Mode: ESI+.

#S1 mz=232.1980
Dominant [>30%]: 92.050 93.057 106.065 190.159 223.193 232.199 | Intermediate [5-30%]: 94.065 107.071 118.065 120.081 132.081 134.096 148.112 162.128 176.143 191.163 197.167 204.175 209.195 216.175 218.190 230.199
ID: Unknown. tR 7.5 min.

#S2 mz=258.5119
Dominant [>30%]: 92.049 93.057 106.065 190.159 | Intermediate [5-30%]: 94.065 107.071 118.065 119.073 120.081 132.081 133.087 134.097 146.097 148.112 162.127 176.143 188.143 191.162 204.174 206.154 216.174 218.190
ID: Unassigned. tR 6.9 min.

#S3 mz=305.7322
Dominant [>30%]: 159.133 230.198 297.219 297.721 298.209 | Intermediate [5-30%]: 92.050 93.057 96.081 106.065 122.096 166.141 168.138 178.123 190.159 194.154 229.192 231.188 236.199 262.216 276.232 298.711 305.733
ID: Small ions: 96.081 C6H10N+, 92.050 C6H6N+. tR 6.9 min.

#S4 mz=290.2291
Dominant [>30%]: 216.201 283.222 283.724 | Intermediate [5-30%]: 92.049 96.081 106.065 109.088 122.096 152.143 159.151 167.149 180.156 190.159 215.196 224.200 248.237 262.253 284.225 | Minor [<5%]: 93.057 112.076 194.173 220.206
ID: Precursor loses C2H5NO2 to 215.196. tR 7.7 min.

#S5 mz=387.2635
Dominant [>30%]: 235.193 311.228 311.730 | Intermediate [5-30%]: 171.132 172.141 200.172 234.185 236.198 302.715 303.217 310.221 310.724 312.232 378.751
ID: Best ion formula, uncertain: C23H35N2O3+. This ion alone may not settle the call. Much of the strong signal is not assigned to this ion. tR 7.6 min.

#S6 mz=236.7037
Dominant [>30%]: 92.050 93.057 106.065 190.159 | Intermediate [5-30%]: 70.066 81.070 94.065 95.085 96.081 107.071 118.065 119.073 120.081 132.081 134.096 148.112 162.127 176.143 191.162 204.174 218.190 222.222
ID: No annotation. tR 7.2 min.

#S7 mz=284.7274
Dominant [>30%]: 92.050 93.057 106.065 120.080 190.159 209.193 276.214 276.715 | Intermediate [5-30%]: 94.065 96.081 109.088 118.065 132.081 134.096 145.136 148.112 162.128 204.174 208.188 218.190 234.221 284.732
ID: Unassigned. tR 7.3 min.

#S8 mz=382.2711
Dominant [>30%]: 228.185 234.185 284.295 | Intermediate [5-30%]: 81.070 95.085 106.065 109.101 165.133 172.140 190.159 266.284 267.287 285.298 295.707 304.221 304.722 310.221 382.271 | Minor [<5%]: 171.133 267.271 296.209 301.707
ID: Likely the lipid SPBP 18:0;O2 (C18H40NO5P, [M+H]+). Confidence 0.84. tR 7.7 min.
Peaks: 81.070 C6H9+; 95.085 C7H11+; 106.065 C7H8N+; 109.101 C8H13+; 190.159 C13H20N+; 234.185 C15H24NO+; 284.295 C18H38NO+; 382.271 C18H41NO5P+ precursor

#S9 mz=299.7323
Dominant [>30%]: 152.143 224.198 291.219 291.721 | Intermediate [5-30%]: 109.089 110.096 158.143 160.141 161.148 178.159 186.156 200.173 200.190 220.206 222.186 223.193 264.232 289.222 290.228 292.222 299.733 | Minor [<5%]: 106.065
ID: No confident match or formula. tR 7.7 min.

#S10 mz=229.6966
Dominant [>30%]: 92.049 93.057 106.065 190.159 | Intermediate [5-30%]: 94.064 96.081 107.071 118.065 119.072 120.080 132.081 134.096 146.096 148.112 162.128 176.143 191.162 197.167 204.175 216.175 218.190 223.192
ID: No annotation. tR 7.5 min.

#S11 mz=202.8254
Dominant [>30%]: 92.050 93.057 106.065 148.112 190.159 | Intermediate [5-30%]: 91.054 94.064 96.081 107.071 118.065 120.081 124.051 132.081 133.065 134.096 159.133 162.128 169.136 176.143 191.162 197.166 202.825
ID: No annotation. tR 7.4 min.

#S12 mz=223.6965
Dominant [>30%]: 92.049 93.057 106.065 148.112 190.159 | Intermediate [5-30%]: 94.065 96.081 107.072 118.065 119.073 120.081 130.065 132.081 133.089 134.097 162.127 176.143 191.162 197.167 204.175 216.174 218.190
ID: Unassigned. tR 7.7 min.

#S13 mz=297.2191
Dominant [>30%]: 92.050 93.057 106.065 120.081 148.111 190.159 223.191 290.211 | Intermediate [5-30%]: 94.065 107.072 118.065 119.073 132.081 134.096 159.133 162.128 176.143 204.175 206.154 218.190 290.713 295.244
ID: Small ions: 162.128 C11H16N+, 134.096 C9H12N+, 120.081 C8H10N+, 106.065 C7H8N+, 94.065 C6H8N+, 92.050 C6H6N+. Commonly read as 120.081 (phenylalanine immonium), though other structures fit. tR 6.9 min.

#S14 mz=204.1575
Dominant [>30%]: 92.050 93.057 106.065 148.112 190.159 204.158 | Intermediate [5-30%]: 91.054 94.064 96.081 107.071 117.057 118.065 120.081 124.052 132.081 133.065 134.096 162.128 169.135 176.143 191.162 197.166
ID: No annotation. tR 7.4 min.

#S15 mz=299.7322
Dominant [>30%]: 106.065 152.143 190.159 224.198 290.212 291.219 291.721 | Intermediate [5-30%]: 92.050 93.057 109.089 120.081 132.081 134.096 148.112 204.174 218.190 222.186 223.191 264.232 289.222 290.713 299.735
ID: Small ions: 92.050 C6H6N+. tR 7.2 min.

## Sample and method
Sample origin: Xestospongia (sponge)
Method: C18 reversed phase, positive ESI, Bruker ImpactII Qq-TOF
Setting: Solomon Islands
Extract: dichloromethane-methanol (1:1)
Material: frozen sponge tissue
Project: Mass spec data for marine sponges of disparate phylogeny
